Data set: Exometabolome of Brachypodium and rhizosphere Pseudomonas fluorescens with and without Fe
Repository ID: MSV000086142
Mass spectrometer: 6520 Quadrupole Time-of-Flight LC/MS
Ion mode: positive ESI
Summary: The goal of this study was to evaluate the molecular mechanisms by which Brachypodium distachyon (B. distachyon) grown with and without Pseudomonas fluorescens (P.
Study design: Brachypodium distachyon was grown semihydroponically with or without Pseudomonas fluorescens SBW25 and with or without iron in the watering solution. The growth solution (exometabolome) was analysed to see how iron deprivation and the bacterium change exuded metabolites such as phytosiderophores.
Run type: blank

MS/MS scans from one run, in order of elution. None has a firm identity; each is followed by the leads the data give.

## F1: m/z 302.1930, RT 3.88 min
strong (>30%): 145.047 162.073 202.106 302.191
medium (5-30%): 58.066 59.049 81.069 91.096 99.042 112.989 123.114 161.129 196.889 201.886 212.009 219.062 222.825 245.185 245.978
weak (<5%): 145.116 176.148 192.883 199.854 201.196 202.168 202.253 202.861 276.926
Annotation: C15H28NO5+; most likely C15H27NO5 as [M+H]+. No structure assigned.
Peak assignments: m/z 302.191 C15H28NO5+ precursor; m/z 202.106 C9H16NO4+; m/z 145.047 C6H9O4+; m/z 81.069 C6H9+; m/z 59.049 C3H7O+
Possible structures for C15H27NO5 [M+H]+ (probability): CC1(C)CC(O)CC(C)(C)N1CCOC(=O)CCOC=O: 29%; CC1(C)CC(O)CC(C)(C)N1CCOC(=O)CCC(=O)O: 23%; something else: 48%

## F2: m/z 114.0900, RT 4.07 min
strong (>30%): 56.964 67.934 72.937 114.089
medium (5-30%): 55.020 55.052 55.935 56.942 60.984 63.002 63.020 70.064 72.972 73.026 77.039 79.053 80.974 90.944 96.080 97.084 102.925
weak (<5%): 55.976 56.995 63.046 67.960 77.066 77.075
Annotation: Ion formula probably C6H12NO+. Some main peaks are unassigned, so the spectrum may be mixed.

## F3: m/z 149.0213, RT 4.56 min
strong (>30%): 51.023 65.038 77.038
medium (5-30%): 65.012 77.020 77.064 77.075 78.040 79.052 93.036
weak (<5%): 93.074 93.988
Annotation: Ion formula probably C8H5O3+. This scan alone may not settle the call.
Peak assignments: m/z 77.038 C6H5+ loss of C2O3; m/z 65.038 C5H5+ loss of C3O3; m/z 51.023 C4H3+ loss of C4H2O3

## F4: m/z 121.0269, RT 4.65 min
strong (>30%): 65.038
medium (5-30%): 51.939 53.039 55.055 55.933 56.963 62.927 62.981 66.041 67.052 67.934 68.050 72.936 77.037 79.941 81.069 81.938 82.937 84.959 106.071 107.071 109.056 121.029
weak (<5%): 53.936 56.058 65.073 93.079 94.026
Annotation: C7H5O2+; most likely C7H4O2 as [M+H]+. No structure assigned. This scan alone may not settle the call.
Peak assignments: m/z 121.029 C7H5O2+ precursor; m/z 77.037 C6H5+ loss of CO2; m/z 65.038 C5H5+ loss of C2O2

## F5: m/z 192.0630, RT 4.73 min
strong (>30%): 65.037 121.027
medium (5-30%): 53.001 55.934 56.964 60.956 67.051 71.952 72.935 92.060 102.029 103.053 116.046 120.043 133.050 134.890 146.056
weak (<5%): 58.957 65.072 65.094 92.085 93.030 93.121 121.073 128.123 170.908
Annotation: Ion formula probably C10H10NO3+. This scan alone may not settle the call. Some main peaks are unassigned, so the spectrum may be mixed.

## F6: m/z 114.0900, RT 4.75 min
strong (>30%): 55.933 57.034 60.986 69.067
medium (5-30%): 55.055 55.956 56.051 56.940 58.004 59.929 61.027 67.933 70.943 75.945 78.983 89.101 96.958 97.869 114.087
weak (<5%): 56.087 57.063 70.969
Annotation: Ion formula probably C6H12NO+. This scan alone may not settle the call. Some main peaks are unassigned, so the spectrum may be mixed.

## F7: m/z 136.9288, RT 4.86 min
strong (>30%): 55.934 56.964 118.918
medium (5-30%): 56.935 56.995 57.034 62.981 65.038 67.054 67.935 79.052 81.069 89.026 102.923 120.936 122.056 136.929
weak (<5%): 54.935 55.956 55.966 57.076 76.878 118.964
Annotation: Reads as inorganic or metal-containing ion.

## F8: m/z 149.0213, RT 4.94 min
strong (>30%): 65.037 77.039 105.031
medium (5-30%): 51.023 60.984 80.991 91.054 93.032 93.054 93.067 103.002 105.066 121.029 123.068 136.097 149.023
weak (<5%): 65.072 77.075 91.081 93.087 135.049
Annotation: Ion formula probably C8H5O3+.
Peak assignments: m/z 149.023 C8H5O3+ precursor; m/z 93.032 C6H5O+ loss of C2O2; m/z 77.039 C6H5+ loss of C2O3; m/z 65.037 C5H5+ loss of C3O3; m/z 51.023 C4H3+ loss of C4H2O3

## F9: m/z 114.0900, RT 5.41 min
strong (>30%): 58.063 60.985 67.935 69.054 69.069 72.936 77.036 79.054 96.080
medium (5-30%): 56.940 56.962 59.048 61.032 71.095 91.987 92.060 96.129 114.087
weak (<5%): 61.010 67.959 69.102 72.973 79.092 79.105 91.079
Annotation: C6H12NO+; most likely C6H11NO as [M+H]+. No structure assigned. Some main peaks are unassigned, so the spectrum may be mixed.

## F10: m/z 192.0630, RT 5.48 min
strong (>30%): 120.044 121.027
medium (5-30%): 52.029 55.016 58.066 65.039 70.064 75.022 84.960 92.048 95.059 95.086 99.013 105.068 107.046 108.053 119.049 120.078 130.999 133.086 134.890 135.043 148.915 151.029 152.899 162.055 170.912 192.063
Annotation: Ion formula probably C10H10NO3+.
Peak assignments: m/z 192.063 C10H10NO3+ precursor; m/z 162.055 C9H8NO2+ loss of CH2O; m/z 135.043 C8H7O2+ loss of C2H3NO; m/z 121.027 C7H5O2+ loss of C3H5NO; m/z 120.044 C7H6NO+ loss of C3H4O2; m/z 119.049 C8H7O+ loss of C2H3NO2; m/z 105.068 C8H9+ loss of C2HNO3; m/z 92.048 C6H6N+; m/z 65.039 C5H5+

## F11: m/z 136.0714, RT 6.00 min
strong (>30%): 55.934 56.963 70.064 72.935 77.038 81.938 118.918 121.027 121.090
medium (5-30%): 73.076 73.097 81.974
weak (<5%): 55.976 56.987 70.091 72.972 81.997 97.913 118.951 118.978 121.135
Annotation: Ion formula probably C6H11NNaO+. This ion alone may not settle the call. Some main peaks are unassigned, so the spectrum may be mixed.

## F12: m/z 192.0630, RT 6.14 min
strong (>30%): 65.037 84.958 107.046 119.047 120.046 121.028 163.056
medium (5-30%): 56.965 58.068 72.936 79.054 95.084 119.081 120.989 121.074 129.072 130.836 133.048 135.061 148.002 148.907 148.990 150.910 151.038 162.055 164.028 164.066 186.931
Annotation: Ion formula probably C10H10NO3+. This scan alone may not settle the call. Some main peaks are unassigned, so the spectrum may be mixed.

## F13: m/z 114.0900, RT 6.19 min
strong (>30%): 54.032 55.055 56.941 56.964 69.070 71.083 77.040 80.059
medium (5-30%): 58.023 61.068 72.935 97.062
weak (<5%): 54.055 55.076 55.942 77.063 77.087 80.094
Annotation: C6H12NO+; most likely C6H11NO as [M+H]+. No structure assigned. Some main peaks are unassigned, so the spectrum may be mixed.

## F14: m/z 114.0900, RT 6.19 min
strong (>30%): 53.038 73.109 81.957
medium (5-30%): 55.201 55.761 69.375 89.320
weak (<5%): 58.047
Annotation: Composition C6H12NO+; not identified further. Some main peaks are unassigned, so the spectrum may be mixed.

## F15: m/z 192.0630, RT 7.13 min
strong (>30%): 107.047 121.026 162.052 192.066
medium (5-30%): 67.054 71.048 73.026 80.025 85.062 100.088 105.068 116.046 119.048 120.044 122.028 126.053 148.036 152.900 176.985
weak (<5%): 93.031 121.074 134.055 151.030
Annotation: Ion formula probably C10H10NO3+.
Peak assignments: m/z 192.066 C10H10NO3+ precursor; m/z 126.053 C6H8NO2+ loss of C4H2O; m/z 121.026 C7H5O2+ loss of C3H5NO; m/z 120.044 C7H6NO+ loss of C3H4O2; m/z 119.048 C8H7O+ loss of C2H3NO2; m/z 105.068 C8H9+ loss of C2HNO3; m/z 71.048 C4H7O+; m/z 67.054 C5H7+

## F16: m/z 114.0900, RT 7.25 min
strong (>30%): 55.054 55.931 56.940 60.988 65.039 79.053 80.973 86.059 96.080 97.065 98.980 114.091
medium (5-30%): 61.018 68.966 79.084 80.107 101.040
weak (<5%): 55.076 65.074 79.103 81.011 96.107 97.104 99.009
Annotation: C6H12NO+; most likely C6H11NO as [M+H]+. No structure assigned.
Peak assignments: m/z 114.091 C6H12NO+ precursor; m/z 97.065 C6H9O+ loss of NH3; m/z 96.080 C6H10N+ loss of H2O; m/z 86.059 C4H8NO+ loss of C2H4; m/z 79.053 C6H7+ loss of H2O + NH3; m/z 65.039 C5H5+ loss of CH7NO; m/z 55.054 C4H7+ loss of C2H5NO
Possible structures for C6H11NO [M+H]+ (probability): Cyclohexanone oxime, ON=C1CCCCC1: 30%; something else: 70%

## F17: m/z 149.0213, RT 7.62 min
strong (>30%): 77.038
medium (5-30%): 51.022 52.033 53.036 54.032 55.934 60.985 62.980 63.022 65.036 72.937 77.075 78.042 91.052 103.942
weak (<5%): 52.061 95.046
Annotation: Ion formula probably C8H5O3+. This scan alone may not settle the call. Some main peaks are unassigned, so the spectrum may be mixed.

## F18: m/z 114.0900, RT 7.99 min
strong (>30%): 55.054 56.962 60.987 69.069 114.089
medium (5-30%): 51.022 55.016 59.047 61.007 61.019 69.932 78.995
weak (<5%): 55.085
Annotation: Ion formula probably C6H12NO+.

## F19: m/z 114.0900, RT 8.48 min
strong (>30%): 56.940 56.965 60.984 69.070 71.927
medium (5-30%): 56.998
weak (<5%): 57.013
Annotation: Ion formula probably C6H12NO+. Some main peaks are unassigned, so the spectrum may be mixed.
